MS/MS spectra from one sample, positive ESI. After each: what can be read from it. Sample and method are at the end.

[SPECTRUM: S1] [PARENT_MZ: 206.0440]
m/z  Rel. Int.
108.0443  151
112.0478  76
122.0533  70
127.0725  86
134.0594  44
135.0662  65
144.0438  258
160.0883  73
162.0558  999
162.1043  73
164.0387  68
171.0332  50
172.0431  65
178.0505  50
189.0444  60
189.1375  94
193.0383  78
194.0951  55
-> Likely formula C10H7NO4 ([M+H]+, ion C10H8NO4+). RT 35 s.

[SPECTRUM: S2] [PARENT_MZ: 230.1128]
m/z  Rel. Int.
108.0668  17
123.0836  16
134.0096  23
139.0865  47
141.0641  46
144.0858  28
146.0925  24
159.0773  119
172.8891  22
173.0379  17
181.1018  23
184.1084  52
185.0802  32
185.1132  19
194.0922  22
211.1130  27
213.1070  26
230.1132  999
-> Precursor loses 2 H2O to 194.0922. Low-mass fragments fit 139.0865 C7H11N2O+. RT 30 s.

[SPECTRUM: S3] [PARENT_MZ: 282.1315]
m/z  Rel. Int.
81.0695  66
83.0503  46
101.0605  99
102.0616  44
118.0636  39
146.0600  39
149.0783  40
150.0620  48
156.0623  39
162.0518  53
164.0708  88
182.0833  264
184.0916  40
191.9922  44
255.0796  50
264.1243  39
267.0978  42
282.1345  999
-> Low-mass fragments fit 101.0605 C5H9O2+, 81.0695 C6H9+. RT 36 s.

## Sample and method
Source: Homo sapiens
MS platform: maXis
Study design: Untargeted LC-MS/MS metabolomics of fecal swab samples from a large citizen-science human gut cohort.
Material: feces
Clinical group: unhealthy (not otherwise specified)
Extract: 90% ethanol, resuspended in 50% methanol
Data set: AmericanGut3K dataset
